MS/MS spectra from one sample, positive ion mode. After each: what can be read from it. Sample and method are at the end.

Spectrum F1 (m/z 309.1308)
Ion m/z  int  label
309.1313  999  C14H22NaO6+ (precursor)
291.1534  29
291.1212  40  C14H20NaO5+ (H2O lost)
291.0861  32
273.1128  23
221.0804  33  C12H13O4+ (C2H9NaO2 lost)
203.0706  25  C12H11O3+
109.0656  24  C7H9O+
105.0706  26  C8H9+
99.0446  24  C5H7O2+
Annotation: Best ion formula, uncertain: C14H22NaO6+. Observed at 3.3 min.

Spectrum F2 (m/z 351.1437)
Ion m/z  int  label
351.1422  999  C18H23O7+ (precursor)
333.2000  327
333.1339  512  C18H21O6+ (H2O lost)
315.1236  312  C18H19O5+ (2 H2O lost)
175.0758  207  C11H11O2+
125.0242  324  C6H5O3+
109.0651  281  C7H9O+
107.0496  204  C7H7O+
95.0496  303  C6H7O+
81.0706  197  C6H9+
Annotation: Likely formula C18H22O7 ([M+H]+, ion C18H23O7+). Observed at 3.5 min.

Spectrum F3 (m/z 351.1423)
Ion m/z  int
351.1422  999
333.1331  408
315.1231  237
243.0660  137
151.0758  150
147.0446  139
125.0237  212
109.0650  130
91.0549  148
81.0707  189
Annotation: Mass differences fit H2O to 333.1331, 2 H2O to 315.1231. Tentative formulas, best first: C18H23O7+ (95% of fragment height). If right, neutral C18H22O7, [M+H]+. If C18H23O7+: assigned ions: 333.1331 C18H21O6+, 315.1231 C18H19O5+, 151.0758 C9H11O2+, 147.0446 C9H7O2+, 125.0237 C6H5O3+, 109.0650 C7H9O+, 91.0549 C7H7+, 81.0707 C6H9+. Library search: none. Observed at 3.3 min.

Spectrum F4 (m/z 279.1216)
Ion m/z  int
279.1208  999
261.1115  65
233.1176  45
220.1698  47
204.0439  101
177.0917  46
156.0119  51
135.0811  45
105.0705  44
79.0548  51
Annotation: Mass differences fit H2O to 261.1115, CH2O2 to 233.1176. Small ions: 135.0811 C9H11O+, 105.0705 C8H9+, 79.0548 C6H7+. No confident formula. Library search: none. Observed at 3.6 min.

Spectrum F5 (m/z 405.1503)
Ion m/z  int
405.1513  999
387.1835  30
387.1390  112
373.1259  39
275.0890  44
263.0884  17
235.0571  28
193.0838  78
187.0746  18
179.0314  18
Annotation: Mass differences fit CH4O to 373.1259. No confident formula. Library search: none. Observed at 3.5 min.

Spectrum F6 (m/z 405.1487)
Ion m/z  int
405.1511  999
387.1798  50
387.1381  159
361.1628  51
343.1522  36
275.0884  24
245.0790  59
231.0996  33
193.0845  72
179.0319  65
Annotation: Mass differences fit H2O to 387.1381. No confident formula. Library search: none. Observed at 3.6 min.

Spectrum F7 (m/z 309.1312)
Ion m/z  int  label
309.1312  999  C14H22NaO6+ (precursor)
291.1216  68  C14H20NaO5+ (H2O lost)
291.0857  67
273.0766  23
159.0801  28  C11H11O+
137.0597  26  C8H9O2+
121.0655  24  C8H9O+
115.0391  23  C5H7O3+
109.0649  22  C7H9O+
93.0707  23  C7H9+
Annotation: Best ion formula, uncertain: C14H22NaO6+. Observed at 3.2 min.

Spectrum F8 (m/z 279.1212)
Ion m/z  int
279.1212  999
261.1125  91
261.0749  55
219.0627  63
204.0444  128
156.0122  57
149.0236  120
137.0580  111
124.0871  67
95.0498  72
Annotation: Small ions: 124.0871 C6H10N3+, 95.0498 C6H7O+. No confident formula. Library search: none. Observed at 3.5 min.

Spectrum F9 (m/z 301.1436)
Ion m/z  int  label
301.1438  999  C18H21O4+ (precursor)
283.1331  405  C18H19O3+ (H2O lost)
255.1376  362  C17H19O2+ (CH2O2 lost)
241.1225  338  C16H17O2+ (C2H4O2 lost)
223.1122  324  C16H15O+ (C2H6O3 lost)
185.0423  458
167.0855  436  C13H11+
141.0700  307  C11H9+
129.0700  360  C10H9+
91.0547  316  C7H7+
Annotation: Composition C18H21O4+; not identified further. Observed at 3.6 min.

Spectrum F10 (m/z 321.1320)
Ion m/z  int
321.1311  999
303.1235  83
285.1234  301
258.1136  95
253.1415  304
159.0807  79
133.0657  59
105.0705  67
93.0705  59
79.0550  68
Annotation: Mass differences fit C6H10O5 to 159.0807. Small ions: 105.0705 C8H9+, 93.0705 C7H9+, 79.0550 C6H7+. No confident formula. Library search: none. Observed at 3.5 min.

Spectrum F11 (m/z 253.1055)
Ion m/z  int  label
253.1053  999  C11H18NaO5+ (precursor)
235.0951  151  C11H16NaO4+ (H2O lost)
217.0859  76
207.1022  101
193.0859  124  C11H13O3+ (H5NaO2 lost)
189.0915  75
175.0755  110  C11H11O2+ (H7NaO3 lost)
147.0810  75  C10H11O+
137.0238  90  C7H5O3+
109.0654  84  C7H9O+
Annotation: Best ion formula, uncertain: C11H18NaO5+. Another ion of the same compound would help confirm this. Observed at 3.3 min.

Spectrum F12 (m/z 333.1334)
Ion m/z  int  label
333.1324  999  C18H21O6+ (precursor)
315.1217  520
297.1132  228  C18H17O4+ (2 H2O lost)
287.1271  225  C17H19O4+ (CH2O2 lost)
269.1182  246  C17H17O3+ (CH2O2 + H2O lost)
151.0754  315  C9H11O2+
147.0441  390  C9H7O2+
109.0653  227  C7H9O+
95.0499  247  C6H7O+
81.0706  234  C6H9+
Annotation: Composition C18H21O6+; not identified further. Observed at 3.4 min.

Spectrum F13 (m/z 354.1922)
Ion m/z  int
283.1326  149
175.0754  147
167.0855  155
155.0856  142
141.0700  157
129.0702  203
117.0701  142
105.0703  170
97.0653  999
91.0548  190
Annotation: Tentative formulas, best first: C18H28NO6+ (100% of fragment height). If C18H28NO6+: fragments: 283.1326 C18H19O3+, 175.0754 C11H11O2+, 167.0855 C13H11+, 155.0856 C12H11+, 141.0700 C11H9+, 129.0702 C10H9+, 117.0701 C9H9+, 105.0703 C8H9+, 97.0653 C6H9O+, 91.0548 C7H7+. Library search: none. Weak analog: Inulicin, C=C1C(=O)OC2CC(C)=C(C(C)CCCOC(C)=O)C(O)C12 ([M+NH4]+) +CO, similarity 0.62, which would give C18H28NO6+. Observed at 3.5 min.

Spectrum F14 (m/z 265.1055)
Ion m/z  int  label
265.1063  999  C12H18NaO5+ (precursor)
247.0958  192
233.0803  59
233.0453  43
229.0869  48
219.0631  81  C10H12NaO4+ (C2H6O lost)
207.1001  97  C10H16NaO3+ (C2H2O2 lost)
205.0871  63  C12H13O3+ (H5NaO2 lost)
187.0762  59  C12H11O2+ (H7NaO3 lost)
159.0814  44  C11H11O+
Annotation: Best ion formula, uncertain: C12H18NaO5+. Observed at 3.3 min.

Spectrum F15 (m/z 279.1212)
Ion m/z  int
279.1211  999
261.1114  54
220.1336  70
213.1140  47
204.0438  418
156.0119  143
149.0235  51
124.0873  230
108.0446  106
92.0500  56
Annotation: Mass differences fit H2O to 261.1114. Small ions: 124.0873 C6H10N3+, 108.0446 C6H6NO+, 92.0500 C6H6N+. No confident formula. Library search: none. Observed at 3.3 min.

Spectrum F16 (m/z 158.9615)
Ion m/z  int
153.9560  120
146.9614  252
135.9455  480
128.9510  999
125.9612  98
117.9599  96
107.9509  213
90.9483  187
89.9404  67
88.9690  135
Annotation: Likely inorganic or metal-containing ion. Observed at 3.4 min.

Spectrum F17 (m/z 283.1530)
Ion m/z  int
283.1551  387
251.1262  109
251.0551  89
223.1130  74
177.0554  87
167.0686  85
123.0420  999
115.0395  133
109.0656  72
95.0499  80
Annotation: Best ion formula, uncertain: C15H23O5+. A better scan would help confirm this. Much of the strong signal is not assigned to this ion. Observed at 3.4 min.

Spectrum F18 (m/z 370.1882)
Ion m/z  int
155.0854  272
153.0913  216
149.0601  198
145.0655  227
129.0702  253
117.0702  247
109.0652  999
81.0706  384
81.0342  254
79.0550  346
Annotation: Small ions: 155.0854 C12H11+, 129.0702 C10H9+, 117.0702 C9H9+, 109.0652 C7H9O+, 81.0706 C6H9+, 81.0342 C5H5O+, 79.0550 C6H7+. No confident formula. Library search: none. Observed at 3.2 min.

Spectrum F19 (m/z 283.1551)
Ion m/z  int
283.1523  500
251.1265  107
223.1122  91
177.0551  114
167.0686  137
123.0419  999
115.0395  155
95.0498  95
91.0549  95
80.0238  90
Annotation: Small ions: 115.0395 C5H7O3+, 95.0498 C6H7O+, 91.0549 C7H7+, 80.0238 C3H2N3+. No confident formula. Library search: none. Observed at 3.4 min.

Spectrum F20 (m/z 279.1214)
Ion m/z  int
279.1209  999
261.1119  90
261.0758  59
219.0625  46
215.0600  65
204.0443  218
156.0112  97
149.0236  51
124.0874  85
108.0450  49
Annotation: Mass differences fit H2O to 261.1119. Small ions: 124.0874 C6H10N3+, 108.0450 C6H6NO+. No confident formula. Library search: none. Observed at 3.4 min.

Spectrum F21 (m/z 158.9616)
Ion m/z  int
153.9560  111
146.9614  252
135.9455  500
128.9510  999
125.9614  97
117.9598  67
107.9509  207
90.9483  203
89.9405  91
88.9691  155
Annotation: Likely inorganic or metal-containing ion. Observed at 3.3 min.

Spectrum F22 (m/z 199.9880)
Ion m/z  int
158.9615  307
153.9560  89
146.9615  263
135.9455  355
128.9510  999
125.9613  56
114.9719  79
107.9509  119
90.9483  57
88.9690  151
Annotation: Likely inorganic or metal-containing ion. Observed at 3.4 min.

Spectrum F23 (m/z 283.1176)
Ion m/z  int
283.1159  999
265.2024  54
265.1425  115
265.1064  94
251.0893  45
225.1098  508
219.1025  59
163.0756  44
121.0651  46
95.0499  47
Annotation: Mass differences fit H2O to 265.1064, CH2O2 + H2O to 219.1025. Small ions: 121.0651 C8H9O+, 95.0499 C6H7O+. No confident formula. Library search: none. Observed at 3.3 min.

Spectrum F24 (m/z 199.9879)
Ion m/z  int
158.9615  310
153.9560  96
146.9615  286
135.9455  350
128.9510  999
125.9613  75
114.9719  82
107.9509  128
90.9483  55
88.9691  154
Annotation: Likely inorganic or metal-containing ion. Observed at 3.3 min.

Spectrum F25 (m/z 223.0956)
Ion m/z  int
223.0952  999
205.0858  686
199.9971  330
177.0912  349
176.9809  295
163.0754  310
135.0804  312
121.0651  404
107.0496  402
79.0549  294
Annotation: Mass differences fit H2O to 205.0858, CH2O2 to 177.0912, C2H4O2 to 163.0754. Tentative formulas, best first: C12H15O4+ (85% of fragment height). If right, neutral C12H14O4, [M+H]+. If C12H15O4+: fragment formulas: 205.0858 C12H13O3+, 177.0912 C11H13O2+, 163.0754 C10H11O2+, 135.0804 C9H11O+, 121.0651 C8H9O+, 107.0496 C7H7O+, 79.0549 C6H7+. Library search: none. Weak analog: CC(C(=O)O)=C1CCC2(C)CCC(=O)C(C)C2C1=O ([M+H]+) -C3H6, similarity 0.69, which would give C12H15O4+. Observed at 3.2 min.

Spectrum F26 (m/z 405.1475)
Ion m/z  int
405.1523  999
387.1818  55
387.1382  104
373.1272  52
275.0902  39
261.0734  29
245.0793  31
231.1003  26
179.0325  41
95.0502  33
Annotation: Mass differences fit H2O to 387.1382. No confident formula. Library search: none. Observed at 3.7 min.

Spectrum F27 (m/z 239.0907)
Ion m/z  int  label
239.0909  974  C12H15O5+ (precursor)
221.0815  113  C12H13O4+ (H2O lost)
207.0655  999  C11H11O4+ (CH4O lost)
193.0867  95  C11H13O3+ (CH2O2 lost)
179.0706  247  C10H11O3+ (C2H4O2 lost)
137.0598  120  C8H9O2+
129.0550  192  C6H9O3+
115.0394  287  C5H7O3+
109.0652  99  C7H9O+
101.0602  288  C5H9O2+
Annotation: Likely formula C12H14O5 ([M+H]+, ion C12H15O5+). A better scan would help confirm this. Observed at 3.2 min.

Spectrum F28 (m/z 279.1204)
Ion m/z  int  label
279.1212  999  C13H20NaO5+ (precursor)
261.1499  48
261.1121  74
261.0757  46
204.0447  55
201.0914  45  C13H13O2+ (H7NaO3 lost)
149.0235  44  C8H5O3+
145.1012  44  C11H13+
145.0649  43  C10H9O+
95.0499  37  C6H7O+
Annotation: Composition C13H20NaO5+; not identified further. Another ion of the same compound would help confirm this. Observed at 3.7 min.

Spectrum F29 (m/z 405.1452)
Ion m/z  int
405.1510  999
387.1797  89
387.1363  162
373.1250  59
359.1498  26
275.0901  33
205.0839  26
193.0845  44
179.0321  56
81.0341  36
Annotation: Mass differences fit H2O to 387.1363. Small ions: 81.0341 C5H5O+. No confident formula. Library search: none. Observed at 3.7 min.

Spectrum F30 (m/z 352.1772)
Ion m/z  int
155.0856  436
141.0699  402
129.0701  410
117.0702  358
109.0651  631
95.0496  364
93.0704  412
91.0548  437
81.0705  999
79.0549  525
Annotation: Small ions: 155.0856 C12H11+, 141.0699 C11H9+, 129.0701 C10H9+, 117.0702 C9H9+, 109.0651 C7H9O+, 95.0496 C6H7O+, 93.0704 C7H9+, 91.0548 C7H7+, 81.0705 C6H9+, 79.0549 C6H7+. No confident formula. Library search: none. Observed at 3.7 min.

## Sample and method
Source: Stachytarpheta cayennensis
Mass spectrometer: Q Exactive
Run details: extract: methanol-water (4:1); material: plant; method: C18 reverse phase, positive mode, Q Exactive; latitude and longitude as deposited: 21.64 N, 158.07 W
Study: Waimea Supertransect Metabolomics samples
